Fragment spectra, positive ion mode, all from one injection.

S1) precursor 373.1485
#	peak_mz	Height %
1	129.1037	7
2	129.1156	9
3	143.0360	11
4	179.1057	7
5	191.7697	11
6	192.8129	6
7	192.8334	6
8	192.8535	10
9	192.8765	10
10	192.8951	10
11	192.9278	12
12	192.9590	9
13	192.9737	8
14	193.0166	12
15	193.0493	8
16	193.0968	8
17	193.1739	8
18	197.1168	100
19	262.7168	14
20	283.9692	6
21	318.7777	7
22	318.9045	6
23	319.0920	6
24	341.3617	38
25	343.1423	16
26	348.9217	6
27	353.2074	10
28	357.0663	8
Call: Best ion formula, uncertain: C17H25O9+. Observed at 5.3 min.

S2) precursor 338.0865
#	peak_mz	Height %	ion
1	129.1064	7
2	129.1216	11
3	129.1329	8
4	129.1471	12
5	129.1573	7
6	141.1723	5
7	143.0285	16
8	162.0546	100	C9H8NO2+
9	170.9745	7
10	192.8339	6
11	192.8601	7
12	192.8803	8
13	192.9115	12
14	192.9670	13
15	192.9878	9
16	193.0075	7
17	193.0335	11	C6H9O7+
18	193.1079	10
19	193.1911	8
20	262.7138	12
21	318.8198	8
22	318.9831	7
23	319.0268	6
24	319.1057	8
25	329.7878	5
Call: Best ion formula, uncertain: C15H16NO8+. A better scan would help confirm this. Observed at 4.7 min.

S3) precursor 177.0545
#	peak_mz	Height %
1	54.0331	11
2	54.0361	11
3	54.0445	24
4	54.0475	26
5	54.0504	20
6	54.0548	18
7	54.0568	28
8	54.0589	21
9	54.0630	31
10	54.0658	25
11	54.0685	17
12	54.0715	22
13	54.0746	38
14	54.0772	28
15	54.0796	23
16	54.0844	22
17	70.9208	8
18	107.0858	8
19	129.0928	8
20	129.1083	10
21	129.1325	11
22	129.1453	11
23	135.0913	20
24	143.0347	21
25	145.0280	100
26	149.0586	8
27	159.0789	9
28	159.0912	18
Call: Ion formula C10H9O3+; adduct and structure open. Much of the strong signal is not assigned to this ion. Observed at 4.5 min.

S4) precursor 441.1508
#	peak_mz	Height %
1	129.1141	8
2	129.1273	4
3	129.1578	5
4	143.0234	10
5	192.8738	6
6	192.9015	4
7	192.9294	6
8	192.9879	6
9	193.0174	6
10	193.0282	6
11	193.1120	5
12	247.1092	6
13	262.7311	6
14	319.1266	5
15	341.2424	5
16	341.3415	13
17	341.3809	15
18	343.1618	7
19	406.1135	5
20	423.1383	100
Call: Best ion formula, uncertain: C22H26NaO8+. Observed at 4.4 min.

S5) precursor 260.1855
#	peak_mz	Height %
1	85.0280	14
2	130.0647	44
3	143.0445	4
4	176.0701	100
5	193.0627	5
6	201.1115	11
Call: Ion formula C13H26NO4+; adduct and structure open. A better scan would help confirm this. Much of the strong signal is not assigned to this ion. Observed at 5.3 min.

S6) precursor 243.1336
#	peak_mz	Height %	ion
1	97.0644	4	C6H9O+
2	129.0655	20	C5H9N2O2+
3	130.0494	60	C5H8NO3+
4	147.0762	8	C5H11N2O3+ (C6H8O lost)
5	197.1279	18	C10H17N2O2+ (CH2O2 lost)
6	225.1229	37	C11H17N2O3+ (H2O lost)
7	226.1068	100	C11H16NO4+ (NH3 lost)
Call: Likely formula C11H18N2O4 ([M+H]+, ion C11H19N2O4+). Observed at 5.0 min.

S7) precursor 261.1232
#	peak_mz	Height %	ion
1	70.9208	5
2	129.1698	9
3	136.0752	100	C8H10NO+
4	143.0327	7
5	147.0430	13	C9H7O2+
6	155.0807	14	C7H11N2O2+
7	192.9222	5
8	192.9556	9
9	192.9754	5
10	193.0030	7
11	193.0146	6
12	193.0313	4
13	193.0552	8
14	193.1073	8
15	193.1336	5
16	193.1847	7
17	193.2105	5
18	233.1278	64	C13H17N2O2+ (CO lost)
Call: Likely formula C14H16N2O3 ([M+H]+, ion C14H17N2O3+). A better scan would help confirm this. Observed at 4.4 min.

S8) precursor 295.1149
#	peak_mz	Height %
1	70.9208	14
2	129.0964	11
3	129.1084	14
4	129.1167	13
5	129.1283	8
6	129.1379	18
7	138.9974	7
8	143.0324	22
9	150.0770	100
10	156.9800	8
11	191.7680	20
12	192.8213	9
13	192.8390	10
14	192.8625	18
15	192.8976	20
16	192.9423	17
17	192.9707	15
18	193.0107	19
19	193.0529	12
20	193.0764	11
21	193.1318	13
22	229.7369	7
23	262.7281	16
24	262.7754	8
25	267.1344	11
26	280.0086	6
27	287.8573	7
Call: No confident match or formula. Observed at 4.7 min.

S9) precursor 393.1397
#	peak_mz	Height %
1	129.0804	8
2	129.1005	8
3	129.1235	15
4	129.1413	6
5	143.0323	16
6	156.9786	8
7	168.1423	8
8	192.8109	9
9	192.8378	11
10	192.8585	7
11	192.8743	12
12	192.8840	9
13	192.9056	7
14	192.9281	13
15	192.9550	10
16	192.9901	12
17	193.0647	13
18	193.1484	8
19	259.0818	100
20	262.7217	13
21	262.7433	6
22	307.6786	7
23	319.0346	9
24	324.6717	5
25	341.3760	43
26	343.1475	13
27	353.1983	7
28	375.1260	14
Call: Best ion formula, uncertain: C17H21N4O7+. Observed at 5.5 min.

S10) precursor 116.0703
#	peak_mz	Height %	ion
1	54.0455	5
2	54.0480	6
3	54.0538	5
4	54.0575	10
5	54.0593	12
6	54.0660	8
7	54.0700	14
8	54.0762	11
9	54.0797	11
10	54.0838	8
11	70.0647	100	C4H8N+ (CH2O2 lost)
Call: Tentatively Proline, O=C(O)C1CCCN1 or a related isomer (C5H9NO2, [M+H]+). Observed at 5.1 min.
Structure candidates for C5H9NO2 [M+H]+, most likely first: Proline, O=C(O)C1CCCN1 (0.47); something else (0.53)

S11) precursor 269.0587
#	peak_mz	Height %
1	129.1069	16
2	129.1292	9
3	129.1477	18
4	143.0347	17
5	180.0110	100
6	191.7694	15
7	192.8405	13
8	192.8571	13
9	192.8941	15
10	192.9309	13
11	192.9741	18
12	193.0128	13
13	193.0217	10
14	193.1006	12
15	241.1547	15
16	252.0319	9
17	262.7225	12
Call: Best ion formula, uncertain: C11H13N2O4S+. A better scan would help confirm this. Much of the strong signal is not assigned to this ion. Observed at 4.4 min.

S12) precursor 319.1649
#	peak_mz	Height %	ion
1	130.0646	76	C9H8N+
2	176.0700	100	C10H10NO2+
3	260.0912	84	C14H14NO4+ (C3H9N lost)
Call: Likely formula C17H22N2O4 ([M+H]+, ion C17H23N2O4+). Observed at 5.3 min.
Structure candidates for C17H22N2O4 [M+H]+, most likely first: C[N+](C)(C)CC(CC(=O)[O-])OC(=O)Cc1c[nH]c2ccccc12 (0.49); something else (0.51)

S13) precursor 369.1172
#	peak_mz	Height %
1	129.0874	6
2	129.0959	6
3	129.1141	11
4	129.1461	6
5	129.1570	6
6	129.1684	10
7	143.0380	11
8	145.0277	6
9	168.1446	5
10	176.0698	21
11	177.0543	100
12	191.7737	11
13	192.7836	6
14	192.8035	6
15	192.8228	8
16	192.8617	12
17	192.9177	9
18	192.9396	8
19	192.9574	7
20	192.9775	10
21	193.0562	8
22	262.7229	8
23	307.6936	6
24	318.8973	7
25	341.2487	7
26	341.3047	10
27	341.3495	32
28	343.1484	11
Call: Tentatively 3-O-Feruloylquinic acid, COc1cc(C=CC(=O)OC2CC(O)(C(=O)O)CC(O)C2O)ccc1O or a related isomer (C17H20O9, [M+H]+). Much of the strong signal is not assigned to this ion. Observed at 5.4 min.

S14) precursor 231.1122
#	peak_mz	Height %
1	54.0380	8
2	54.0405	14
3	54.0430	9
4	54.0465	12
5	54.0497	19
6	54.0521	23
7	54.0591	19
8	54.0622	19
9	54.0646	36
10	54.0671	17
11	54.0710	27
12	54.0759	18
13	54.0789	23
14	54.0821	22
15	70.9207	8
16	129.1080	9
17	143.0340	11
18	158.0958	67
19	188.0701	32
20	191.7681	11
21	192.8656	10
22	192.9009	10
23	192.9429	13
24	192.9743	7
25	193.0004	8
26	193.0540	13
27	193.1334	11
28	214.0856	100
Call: Ion formula C13H15N2O2+; adduct and structure open. Much of the strong signal is not assigned to this ion. Observed at 4.8 min.

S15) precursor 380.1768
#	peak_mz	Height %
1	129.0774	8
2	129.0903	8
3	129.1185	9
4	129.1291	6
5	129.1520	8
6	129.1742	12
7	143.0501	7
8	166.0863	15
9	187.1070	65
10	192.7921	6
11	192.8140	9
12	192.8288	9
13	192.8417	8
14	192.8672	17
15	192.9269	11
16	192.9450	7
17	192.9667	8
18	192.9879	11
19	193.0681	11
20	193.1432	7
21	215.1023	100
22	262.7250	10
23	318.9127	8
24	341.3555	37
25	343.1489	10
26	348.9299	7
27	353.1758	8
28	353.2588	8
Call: Unknown. Observed at 5.5 min.

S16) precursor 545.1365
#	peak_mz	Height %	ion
1	223.0199	15
2	248.0919	4	C13H14NO4+
3	262.7130	5
4	289.0321	6
5	298.0527	9
6	317.1126	37
7	334.0519	4
8	341.3255	12
9	343.1375	4
10	352.0615	6	C11H18N3O6S2+
11	374.1346	6
12	452.0935	29	C19H22N3O6S2+ (C2H7NO3 lost)
13	467.0466	8
14	470.1036	100	C19H24N3O7S2+ (C2H5NO2 lost)
15	527.1264	9	C21H27N4O8S2+ (H2O lost)
Call: Likely formula C21H28N4O9S2 ([M+H]+, ion C21H29N4O9S2+). Observed at 4.5 min.
Structure candidates for C21H28N4O9S2 [M+H]+, most likely first: NC(CSSCC(NC(=O)CCC(NC(=O)Cc1ccccc1)C(=O)O)C(=O)NCC(=O)O)C(=O)O (in silico) (0.17); something else (0.83)

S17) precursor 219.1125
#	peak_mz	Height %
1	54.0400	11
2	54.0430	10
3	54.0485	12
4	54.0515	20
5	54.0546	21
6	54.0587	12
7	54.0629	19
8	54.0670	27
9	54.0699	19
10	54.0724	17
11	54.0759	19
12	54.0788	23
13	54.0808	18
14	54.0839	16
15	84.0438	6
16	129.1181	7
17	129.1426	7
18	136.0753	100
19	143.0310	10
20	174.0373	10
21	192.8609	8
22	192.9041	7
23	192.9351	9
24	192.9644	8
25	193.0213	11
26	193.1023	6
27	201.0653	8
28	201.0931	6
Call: Likely formula C12H14N2O2 ([M+H]+, ion C12H15N2O2+). Much of the strong signal is not assigned to this ion. Observed at 4.9 min.

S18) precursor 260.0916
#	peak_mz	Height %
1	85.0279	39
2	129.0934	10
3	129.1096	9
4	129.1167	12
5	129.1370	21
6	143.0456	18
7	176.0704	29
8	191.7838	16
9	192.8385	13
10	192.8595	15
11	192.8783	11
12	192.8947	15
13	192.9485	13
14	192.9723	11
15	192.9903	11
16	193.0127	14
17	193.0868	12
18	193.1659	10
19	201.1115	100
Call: Best ion formula, uncertain: C14H14NO4+. A better scan would help confirm this. Much of the strong signal is not assigned to this ion. Observed at 5.4 min.

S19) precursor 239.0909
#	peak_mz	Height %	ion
1	57.0346	6
2	70.9213	8
3	85.9864	5
4	94.9607	7
5	103.9400	5
6	129.1237	11
7	129.1377	10
8	129.1564	16
9	143.0303	14
10	156.9740	7
11	177.0541	36	C10H9O3+ (C2H6O2 lost)
12	179.0697	24	C10H11O3+ (C2H4O2 lost)
13	192.7940	5
14	192.8610	11
15	192.8892	15
16	192.9246	14
17	192.9752	11
18	193.0367	16
19	193.0844	14
20	193.1137	9
21	193.1621	7
22	193.1894	7
23	204.7601	5
24	221.0801	100	C12H13O4+ (H2O lost)
25	230.0219	5
Call: Likely formula C12H14O5 ([M+H]+, ion C12H15O5+). Observed at 5.0 min.
Structure candidates for C12H14O5 [M+H]+, most likely first: 3,4,5-Trimethoxycinnamic acid, COc1cc(C=CC(=O)O)cc(OC)c1OC (0.09); Radicinol, CC=Cc1cc2c(c(=O)o1)C(O)C(O)C(C)O2 (0.07); something else (0.84)

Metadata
Organism: Homo sapiens
MS platform: LTQ Orbitrap
Run details: time: 48 h; treatment: bilberry (Vaccinium myrtillus) supplement; method: positive ionization, DDA, LTQ Orbitrap; material: urine
Title: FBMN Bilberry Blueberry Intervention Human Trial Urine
